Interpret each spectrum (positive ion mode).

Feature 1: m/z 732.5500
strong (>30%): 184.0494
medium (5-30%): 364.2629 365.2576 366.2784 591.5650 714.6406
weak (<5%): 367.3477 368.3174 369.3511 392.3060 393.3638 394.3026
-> Ion formula probably C40H79NO8P+. This scan alone may not settle the call. Retention 52.6 min.
Fragment ions: m/z 364.2629 C25H34NO+ | m/z 366.2784 C25H36NO+

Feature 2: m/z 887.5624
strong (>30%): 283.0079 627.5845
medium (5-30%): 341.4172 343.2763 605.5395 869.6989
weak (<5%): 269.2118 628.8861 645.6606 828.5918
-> Ion C45H85NaO13P+, likely [M+Na]+ of C45H85O13P; structure open. Likely class: Glycerophospholipids. This scan alone may not settle the call. Retention 52.1 min.
Fragment ions: m/z 283.0079 C11H7O9+

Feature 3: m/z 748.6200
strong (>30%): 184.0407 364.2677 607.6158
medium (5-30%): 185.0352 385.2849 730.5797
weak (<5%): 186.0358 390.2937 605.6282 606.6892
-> Ion formula probably C42H87NO7P+. This scan alone may not settle the call. Retention 52.7 min.

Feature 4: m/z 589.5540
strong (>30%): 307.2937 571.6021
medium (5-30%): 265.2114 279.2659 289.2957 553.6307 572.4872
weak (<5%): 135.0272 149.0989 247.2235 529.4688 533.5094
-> Composition C39H73O3+; not identified further. This scan alone may not settle the call. Some main peaks are unassigned, so the spectrum may be mixed. Retention 53.0 min.

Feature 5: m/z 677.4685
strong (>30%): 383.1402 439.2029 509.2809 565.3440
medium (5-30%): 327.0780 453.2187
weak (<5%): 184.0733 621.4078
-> Ion formula probably C43H66O4P+. Retention 52.1 min.
Fragment ions: m/z 327.0780 C18H16O4P+ | m/z 383.1402 C22H24O4P+ | m/z 439.2029 C26H32O4P+ | m/z 453.2187 C27H34O4P+ | m/z 509.2809 C31H42O4P+ | m/z 565.3440 C35H50O4P+

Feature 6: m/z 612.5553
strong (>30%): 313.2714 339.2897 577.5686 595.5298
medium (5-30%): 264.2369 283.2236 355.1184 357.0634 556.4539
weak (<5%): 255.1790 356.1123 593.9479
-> Ion formula probably C37H74NO5+. Retention 53.2 min.

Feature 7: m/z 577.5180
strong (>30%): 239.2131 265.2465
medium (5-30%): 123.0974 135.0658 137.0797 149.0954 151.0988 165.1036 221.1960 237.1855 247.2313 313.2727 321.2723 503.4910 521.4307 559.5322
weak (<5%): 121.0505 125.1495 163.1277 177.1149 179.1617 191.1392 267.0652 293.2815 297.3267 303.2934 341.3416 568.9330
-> Ion formula probably C37H69O4+. Some main peaks are unassigned, so the spectrum may be mixed. Retention 53.2 min.

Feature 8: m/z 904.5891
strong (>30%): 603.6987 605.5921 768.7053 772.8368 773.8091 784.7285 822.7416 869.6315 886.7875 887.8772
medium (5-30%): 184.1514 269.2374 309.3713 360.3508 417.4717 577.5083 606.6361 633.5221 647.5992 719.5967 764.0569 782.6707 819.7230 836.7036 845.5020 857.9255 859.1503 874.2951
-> Ion formula probably C47H87NO13P+. Some main peaks are unassigned, so the spectrum may be mixed. Retention 53.0 min.

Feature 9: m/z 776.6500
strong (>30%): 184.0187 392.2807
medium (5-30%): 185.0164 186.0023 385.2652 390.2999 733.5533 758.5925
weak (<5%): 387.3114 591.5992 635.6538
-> Ion formula probably C44H91NO7P+. This scan alone may not settle the call. Some main peaks are unassigned, so the spectrum may be mixed. Retention 52.6 min.

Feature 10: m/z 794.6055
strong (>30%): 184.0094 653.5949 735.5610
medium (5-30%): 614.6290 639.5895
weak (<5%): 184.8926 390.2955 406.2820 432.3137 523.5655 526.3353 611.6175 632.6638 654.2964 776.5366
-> Ion formula probably C46H85NO7P+. This scan alone may not settle the call. Retention 52.6 min.

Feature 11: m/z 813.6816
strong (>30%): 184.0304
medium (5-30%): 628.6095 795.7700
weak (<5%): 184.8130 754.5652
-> Ion formula probably C47H94N2O6P+. This scan alone may not settle the call. Retention 52.9 min.

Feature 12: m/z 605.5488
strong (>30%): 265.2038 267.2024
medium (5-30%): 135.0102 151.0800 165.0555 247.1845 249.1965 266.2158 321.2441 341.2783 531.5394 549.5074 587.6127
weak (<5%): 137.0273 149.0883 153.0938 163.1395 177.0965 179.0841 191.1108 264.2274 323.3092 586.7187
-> Composition C39H73O4+; not identified further. This scan alone may not settle the call. Retention 52.3 min.

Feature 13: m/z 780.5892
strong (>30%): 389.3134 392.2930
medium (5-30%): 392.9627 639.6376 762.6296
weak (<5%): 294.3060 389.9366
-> Ion formula probably C45H83NO7P+. Retention 52.2 min.

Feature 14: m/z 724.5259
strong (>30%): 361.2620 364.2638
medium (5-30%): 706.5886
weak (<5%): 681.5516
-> Ion formula probably C41H75NO7P+. Likely class: Glycerophospholipids. Retention 52.3 min.
Fragment ions: m/z 361.2620 C22H35NO3+• | m/z 364.2638 C25H34NO+

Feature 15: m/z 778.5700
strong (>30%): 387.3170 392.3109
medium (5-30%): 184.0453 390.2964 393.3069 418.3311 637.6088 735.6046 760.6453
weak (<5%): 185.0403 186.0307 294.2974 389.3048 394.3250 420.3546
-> Ion formula probably C45H81NO7P+. This scan alone may not settle the call. Retention 52.9 min.

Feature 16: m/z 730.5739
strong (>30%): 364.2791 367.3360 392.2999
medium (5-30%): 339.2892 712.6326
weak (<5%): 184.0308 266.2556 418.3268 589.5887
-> Composition C41H81NO7P+; not identified further. This scan alone may not settle the call. Retention 52.6 min.

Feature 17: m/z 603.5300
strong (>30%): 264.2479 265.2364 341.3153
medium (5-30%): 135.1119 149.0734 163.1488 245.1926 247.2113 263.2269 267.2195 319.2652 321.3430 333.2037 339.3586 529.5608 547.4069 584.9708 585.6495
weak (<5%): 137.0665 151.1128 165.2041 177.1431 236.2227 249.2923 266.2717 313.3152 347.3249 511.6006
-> Composition C39H71O4+; not identified further. This scan alone may not settle the call. Some main peaks are unassigned, so the spectrum may be mixed. Retention 52.2 min.

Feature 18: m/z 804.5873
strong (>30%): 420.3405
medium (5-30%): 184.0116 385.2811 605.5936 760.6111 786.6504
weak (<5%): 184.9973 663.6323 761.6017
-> Composition C47H83NO7P+; not identified further. Likely class: Glycerophospholipids. This scan alone may not settle the call. Retention 52.4 min.

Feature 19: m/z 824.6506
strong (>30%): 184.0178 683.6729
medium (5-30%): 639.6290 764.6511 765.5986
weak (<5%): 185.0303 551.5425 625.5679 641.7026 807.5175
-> Ion formula probably C48H91NO7P+. This scan alone may not settle the call. Some main peaks are unassigned, so the spectrum may be mixed. Retention 52.8 min.

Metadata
Species: Homo sapiens
Acquired on: LTQ Orbitrap Velos
Preparation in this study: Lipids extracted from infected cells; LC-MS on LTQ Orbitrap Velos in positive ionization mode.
Strain: 2B4
Time: 12 h post-infection
Method: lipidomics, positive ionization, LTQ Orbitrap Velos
Material: cells
Treatment: icSARS-CoV delta ORF6 mutant infection
Dose: MOI 5
Data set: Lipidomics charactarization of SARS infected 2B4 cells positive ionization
Tags: proteomics
